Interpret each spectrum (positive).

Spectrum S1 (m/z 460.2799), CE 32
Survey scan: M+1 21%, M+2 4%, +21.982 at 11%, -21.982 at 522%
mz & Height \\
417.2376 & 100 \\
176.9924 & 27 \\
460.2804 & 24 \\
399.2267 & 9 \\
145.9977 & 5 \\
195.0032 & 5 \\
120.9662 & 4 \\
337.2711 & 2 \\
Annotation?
A weak lead: LPE O-16:1, C21H44NO6P, [M+Na]+. tR 958 s.
Peaks: 460.2804 precursor; 417.2376 C19H39NaO6P+ (loss of C2H5N); 399.2267 C19H37NaO5P+ (loss of C2H7NO); 195.0032 C3H9NaO6P+; 176.9924 C3H7NaO5P+; 145.9977 C2H6NNaO3P+

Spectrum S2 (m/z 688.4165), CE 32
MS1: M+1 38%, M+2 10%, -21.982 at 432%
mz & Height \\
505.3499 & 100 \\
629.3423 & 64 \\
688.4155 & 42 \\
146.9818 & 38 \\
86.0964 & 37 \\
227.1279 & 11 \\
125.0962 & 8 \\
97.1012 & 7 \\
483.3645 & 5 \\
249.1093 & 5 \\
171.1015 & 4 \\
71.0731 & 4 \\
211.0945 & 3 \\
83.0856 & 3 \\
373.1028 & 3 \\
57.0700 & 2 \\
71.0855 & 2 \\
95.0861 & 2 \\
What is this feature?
Probably PC 25:1;O2, C33H64NO10P, as [M+Na]+. tR 964 s.
Peaks: 688.4155 precursor; 629.3423 C30H55NaO10P+ (loss of C3H9N); 505.3499 C28H50NaO6+ (loss of C5H14NO4P); 483.3645 C26H52NaO6+; 249.1093 C12H18NaO4+; 227.1279 C12H19O4+; 146.9818 C2H5NaO4P+; 125.0962 C8H13O+; 97.1012 C7H13+; 86.0964 C5H12N+

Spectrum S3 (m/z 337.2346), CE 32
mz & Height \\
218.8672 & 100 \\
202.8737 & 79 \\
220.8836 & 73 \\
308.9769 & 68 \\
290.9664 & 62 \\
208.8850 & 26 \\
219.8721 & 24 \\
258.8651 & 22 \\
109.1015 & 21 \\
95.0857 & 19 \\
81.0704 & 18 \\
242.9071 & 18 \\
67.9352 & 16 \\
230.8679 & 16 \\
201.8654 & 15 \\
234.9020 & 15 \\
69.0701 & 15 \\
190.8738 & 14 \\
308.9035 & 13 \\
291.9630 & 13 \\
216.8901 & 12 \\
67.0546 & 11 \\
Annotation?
Small ions: 109.1015 C8H13+, 95.0857 C7H11+, 81.0704 C6H9+, 69.0701 C5H9+, 67.0546 C5H7+. Formula: undetermined. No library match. The spectrum may be mixed. tR 959 s.

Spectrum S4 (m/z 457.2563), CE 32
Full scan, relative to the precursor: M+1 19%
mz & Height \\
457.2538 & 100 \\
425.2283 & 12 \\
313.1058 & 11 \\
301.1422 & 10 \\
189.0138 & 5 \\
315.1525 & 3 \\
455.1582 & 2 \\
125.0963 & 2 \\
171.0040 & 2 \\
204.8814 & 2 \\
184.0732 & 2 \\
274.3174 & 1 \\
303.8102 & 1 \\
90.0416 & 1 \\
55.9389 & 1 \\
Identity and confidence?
Likely formula C25H38O6 ([M+Na]+, ion C25H38NaO6+). tR 967 s.

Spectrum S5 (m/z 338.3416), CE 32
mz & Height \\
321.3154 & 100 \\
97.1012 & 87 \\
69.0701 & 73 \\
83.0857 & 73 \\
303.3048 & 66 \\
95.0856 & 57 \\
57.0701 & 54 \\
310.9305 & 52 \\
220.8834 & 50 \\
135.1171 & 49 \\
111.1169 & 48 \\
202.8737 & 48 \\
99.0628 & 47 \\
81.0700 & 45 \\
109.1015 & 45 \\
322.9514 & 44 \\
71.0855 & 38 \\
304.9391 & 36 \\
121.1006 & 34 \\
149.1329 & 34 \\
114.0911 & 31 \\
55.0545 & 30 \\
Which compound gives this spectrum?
Likely formula C22H43NO ([M+H]+, ion C22H44NO+). The spectrum may be mixed. tR 964 s.
Peaks: 321.3154 C22H41O+ (loss of NH3); 303.3048 C22H39+ (loss of H2O + NH3); 149.1329 C11H17+ (loss of C11H27NO); 135.1171 C10H15+; 121.1006 C9H13+; 114.0911 C6H12NO+; 111.1169 C8H15+; 109.1015 C8H13+; 97.1012 C7H13+; 95.0856 C7H11+; 83.0857 C6H11+; 81.0700 C6H9+; 71.0855 C5H11+; 69.0701 C5H9+; 57.0701 C4H9+; 55.0545 C4H7+

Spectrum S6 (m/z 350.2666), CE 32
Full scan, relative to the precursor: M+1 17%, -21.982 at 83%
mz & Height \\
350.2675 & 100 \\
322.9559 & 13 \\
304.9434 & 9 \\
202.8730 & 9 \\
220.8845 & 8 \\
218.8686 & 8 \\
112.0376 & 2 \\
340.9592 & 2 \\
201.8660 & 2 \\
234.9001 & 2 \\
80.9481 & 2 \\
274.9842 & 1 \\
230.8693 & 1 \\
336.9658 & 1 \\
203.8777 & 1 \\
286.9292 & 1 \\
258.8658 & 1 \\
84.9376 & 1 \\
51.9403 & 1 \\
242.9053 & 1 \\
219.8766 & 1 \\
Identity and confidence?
Composition C19H37NNaO3+; not identified further. Another ion of the same compound would help confirm this. tR 961 s.

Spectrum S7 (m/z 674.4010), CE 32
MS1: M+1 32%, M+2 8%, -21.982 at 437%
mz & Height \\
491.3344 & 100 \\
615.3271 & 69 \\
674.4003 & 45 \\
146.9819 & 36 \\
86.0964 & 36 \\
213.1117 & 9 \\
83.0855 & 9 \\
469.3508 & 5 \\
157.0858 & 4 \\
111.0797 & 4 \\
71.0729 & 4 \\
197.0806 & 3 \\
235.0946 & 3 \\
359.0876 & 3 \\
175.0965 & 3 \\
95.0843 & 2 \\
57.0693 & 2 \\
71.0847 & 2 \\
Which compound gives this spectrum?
Composition C32H62NNaO10P+; not identified further. Class: Glycerophospholipids. tR 957 s.
Peaks: 674.4003 precursor; 615.3271 C29H53NaO10P+ (loss of C3H9N); 491.3344 C27H48NaO6+ (loss of C5H14NO4P); 469.3508 C25H50NaO6+; 213.1117 C11H17O4+; 157.0858 C8H13O3+; 146.9819 C2H5NaO4P+; 111.0797 C7H11O+; 86.0964 C5H12N+; 83.0855 C6H11+

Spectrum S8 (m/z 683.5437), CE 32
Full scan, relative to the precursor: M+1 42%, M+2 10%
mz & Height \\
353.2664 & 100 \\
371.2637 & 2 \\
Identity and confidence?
Best ion formula, uncertain: C38H76NaO8+. A better scan would help confirm this. tR 963 s.
Peaks: 353.2664 C19H38NaO4+

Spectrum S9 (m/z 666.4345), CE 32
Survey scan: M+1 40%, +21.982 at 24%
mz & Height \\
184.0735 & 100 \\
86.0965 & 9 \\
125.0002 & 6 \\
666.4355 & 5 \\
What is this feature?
A weak lead: PC 25:1;O2, C33H64NO10P, [M+H]+. tR 966 s.
Peaks: 666.4355 precursor; 184.0735 C5H15NO4P+; 125.0002 C2H6O4P+; 86.0965 C5H12N+

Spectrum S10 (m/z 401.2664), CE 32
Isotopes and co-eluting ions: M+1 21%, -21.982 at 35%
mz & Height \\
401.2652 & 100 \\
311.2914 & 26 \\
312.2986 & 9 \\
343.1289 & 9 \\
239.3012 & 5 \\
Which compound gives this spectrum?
Composition C23H38NaO4+; not identified further. Another ion of the same compound would help confirm this. tR 959 s.

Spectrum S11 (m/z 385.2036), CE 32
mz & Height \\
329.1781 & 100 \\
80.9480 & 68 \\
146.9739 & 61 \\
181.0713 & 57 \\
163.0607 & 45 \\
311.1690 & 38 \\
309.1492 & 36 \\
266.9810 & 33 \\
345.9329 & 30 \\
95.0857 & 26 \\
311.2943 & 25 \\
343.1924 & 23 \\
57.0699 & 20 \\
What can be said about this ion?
Neutral losses: C2H2O to 343.1924. Small ions: 95.0857 C7H11+, 57.0699 C4H9+. Formula: undetermined. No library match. tR 966 s.

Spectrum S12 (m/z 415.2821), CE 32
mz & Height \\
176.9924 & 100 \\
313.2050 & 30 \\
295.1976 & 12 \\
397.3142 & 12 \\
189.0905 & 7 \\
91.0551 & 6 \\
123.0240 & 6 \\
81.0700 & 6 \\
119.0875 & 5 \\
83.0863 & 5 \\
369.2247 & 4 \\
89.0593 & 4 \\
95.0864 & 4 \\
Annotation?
Best ion formula, uncertain: C24H40NaO4+. A better scan would help confirm this. The spectrum may be mixed. tR 966 s.

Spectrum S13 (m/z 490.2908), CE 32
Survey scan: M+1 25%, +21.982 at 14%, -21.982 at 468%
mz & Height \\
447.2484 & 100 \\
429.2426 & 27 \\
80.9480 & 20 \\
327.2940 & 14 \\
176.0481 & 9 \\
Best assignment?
A weak lead: LPE 17:0, C22H46NO7P, [M+Na]+. tR 962 s.
Peaks: 447.2484 C20H41NaO7P+ (loss of C2H5N)

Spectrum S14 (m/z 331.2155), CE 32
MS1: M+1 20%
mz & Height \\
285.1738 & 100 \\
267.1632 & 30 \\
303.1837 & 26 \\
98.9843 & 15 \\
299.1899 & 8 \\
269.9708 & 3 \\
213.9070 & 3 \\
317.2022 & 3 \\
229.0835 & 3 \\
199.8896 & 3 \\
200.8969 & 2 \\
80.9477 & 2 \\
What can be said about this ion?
Neutral losses: C2H4 to 303.1837, C2H6O to 285.1738. Formula: undetermined. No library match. tR 958 s.

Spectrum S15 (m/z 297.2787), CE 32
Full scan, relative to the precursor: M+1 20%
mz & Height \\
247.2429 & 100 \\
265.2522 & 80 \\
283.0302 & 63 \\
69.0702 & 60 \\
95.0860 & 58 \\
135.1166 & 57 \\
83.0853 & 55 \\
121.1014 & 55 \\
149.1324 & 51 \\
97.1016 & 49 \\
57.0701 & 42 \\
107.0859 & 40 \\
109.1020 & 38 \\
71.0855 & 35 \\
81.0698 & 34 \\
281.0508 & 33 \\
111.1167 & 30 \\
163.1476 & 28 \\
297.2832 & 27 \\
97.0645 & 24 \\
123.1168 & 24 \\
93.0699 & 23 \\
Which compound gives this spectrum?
A weak lead: FA 18:1 methyl ester, C19H36O2, [M+H]+. tR 965 s.
Peaks: 265.2522 C18H33O+ (loss of CH4O); 247.2429 C18H31+ (loss of CH6O2); 163.1476 C12H19+ (loss of C7H18O2); 149.1324 C11H17+ (loss of C8H20O2); 135.1166 C10H15+ (loss of C9H22O2); 123.1168 C9H15+ (loss of C10H22O2); 121.1014 C9H13+ (loss of C10H24O2); 111.1167 C8H15+ (loss of C11H22O2); 109.1020 C8H13+ (loss of C11H24O2); 107.0859 C8H11+ (loss of C11H26O2); 97.1016 C7H13+; 97.0645 C6H9O+; 95.0860 C7H11+; 93.0699 C7H9+; 83.0853 C6H11+; 81.0698 C6H9+; 71.0855 C5H11+; 69.0702 C5H9+; 57.0701 C4H9+

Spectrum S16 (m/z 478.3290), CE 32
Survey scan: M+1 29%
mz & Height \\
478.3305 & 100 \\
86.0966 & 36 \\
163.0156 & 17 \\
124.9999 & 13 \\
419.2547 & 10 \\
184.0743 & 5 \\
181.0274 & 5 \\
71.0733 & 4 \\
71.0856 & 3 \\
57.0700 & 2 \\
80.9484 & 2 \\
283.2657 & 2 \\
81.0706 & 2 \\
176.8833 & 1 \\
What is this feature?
Probably LPC 16:0, C24H50NO7P, as [M+H-H2O]+. tR 966 s.
Peaks: 478.3305 precursor; 419.2547 C21H40O6P+ (loss of C3H9N); 184.0743 C5H15NO4P+; 163.0156 C5H8O4P+; 124.9999 C2H6O4P+; 86.0966 C5H12N+; 81.0706 C6H9+; 71.0856 C5H11+; 57.0700 C4H9+

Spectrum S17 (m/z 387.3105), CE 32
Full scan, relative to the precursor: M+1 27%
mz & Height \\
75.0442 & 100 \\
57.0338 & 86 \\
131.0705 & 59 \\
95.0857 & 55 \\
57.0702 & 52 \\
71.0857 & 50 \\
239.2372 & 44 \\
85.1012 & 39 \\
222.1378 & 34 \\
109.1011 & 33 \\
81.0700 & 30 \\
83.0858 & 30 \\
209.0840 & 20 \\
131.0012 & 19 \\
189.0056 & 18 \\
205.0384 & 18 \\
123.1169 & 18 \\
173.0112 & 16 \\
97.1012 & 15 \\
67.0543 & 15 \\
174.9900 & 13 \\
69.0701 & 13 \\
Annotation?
Ranked ion formulas (unconfirmed): C22H43O5+ (score 0.64, explains 77%). Top candidate: [M+H]+ of C22H42O5. If C22H43O5+: fragments: 239.2372 C16H31O+, 131.0705 C6H11O3+, 123.1169 C9H15+, 109.1011 C8H13+, 97.1012 C7H13+, 95.0857 C7H11+, 85.1012 C6H13+, 83.0858 C6H11+, 81.0700 C6H9+, 75.0442 C3H7O2+, 71.0857 C5H11+, 69.0701 C5H9+, 67.0543 C5H7+, 57.0702 C4H9+, 57.0338 C3H5O+. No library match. tR 964 s.

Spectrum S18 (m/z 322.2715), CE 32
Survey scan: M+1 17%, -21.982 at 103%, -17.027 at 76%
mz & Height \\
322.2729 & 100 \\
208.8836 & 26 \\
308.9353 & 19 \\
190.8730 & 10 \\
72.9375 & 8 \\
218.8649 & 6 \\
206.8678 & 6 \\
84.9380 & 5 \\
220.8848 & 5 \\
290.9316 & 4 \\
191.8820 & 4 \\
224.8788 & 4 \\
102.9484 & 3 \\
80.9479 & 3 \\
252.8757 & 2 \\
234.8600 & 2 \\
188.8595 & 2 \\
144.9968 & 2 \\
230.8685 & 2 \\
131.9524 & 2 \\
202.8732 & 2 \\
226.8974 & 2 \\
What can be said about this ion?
Composition C18H37NNaO2+; not identified further. Another ion of the same compound would help confirm this. tR 957 s.

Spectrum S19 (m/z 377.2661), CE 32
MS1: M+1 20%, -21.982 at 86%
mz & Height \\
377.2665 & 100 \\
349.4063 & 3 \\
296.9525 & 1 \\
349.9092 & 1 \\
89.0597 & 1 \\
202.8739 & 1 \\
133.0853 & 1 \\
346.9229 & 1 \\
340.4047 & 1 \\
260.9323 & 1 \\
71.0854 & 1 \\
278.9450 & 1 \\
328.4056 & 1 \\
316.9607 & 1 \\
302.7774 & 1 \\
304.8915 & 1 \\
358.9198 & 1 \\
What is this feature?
Composition C21H38NaO4+; not identified further. Another ion of the same compound would help confirm this. tR 958 s.

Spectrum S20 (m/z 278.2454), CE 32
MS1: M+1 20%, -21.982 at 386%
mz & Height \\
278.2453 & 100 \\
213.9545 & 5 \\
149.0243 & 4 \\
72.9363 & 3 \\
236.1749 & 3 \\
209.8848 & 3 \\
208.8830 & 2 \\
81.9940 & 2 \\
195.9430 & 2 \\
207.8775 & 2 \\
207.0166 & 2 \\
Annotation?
Composition C16H33NNaO+; not identified further. Another ion of the same compound would help confirm this. tR 960 s.

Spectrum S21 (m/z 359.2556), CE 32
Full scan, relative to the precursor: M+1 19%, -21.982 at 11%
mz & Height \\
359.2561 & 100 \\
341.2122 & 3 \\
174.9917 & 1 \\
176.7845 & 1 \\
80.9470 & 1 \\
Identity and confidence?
Composition C21H36NaO3+; not identified further. Another ion of the same compound would help confirm this. tR 961 s.

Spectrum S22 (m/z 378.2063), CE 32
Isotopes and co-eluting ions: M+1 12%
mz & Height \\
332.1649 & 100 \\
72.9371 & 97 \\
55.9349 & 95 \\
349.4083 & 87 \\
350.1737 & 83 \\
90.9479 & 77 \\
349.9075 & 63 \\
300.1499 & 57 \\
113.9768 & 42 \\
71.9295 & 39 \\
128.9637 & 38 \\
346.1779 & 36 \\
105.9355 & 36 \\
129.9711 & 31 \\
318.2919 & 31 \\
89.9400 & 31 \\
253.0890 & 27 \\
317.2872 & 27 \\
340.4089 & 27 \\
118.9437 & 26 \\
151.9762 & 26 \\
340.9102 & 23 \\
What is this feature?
Likely iron adduct ion: FeC17H38O5+. tR 957 s.

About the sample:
Instrument: Thermo Q Exactive HF-X Orbitrap
Preparation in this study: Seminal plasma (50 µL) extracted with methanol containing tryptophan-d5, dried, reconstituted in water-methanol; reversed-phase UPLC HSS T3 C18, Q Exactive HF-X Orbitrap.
Run type: pooled QC
Sample metadata: material: Seminal plasma; chromatography: Reversed phase; Acquity UPLC HSS T3 C18 (100 x 2.1mm, 1.8um)
Data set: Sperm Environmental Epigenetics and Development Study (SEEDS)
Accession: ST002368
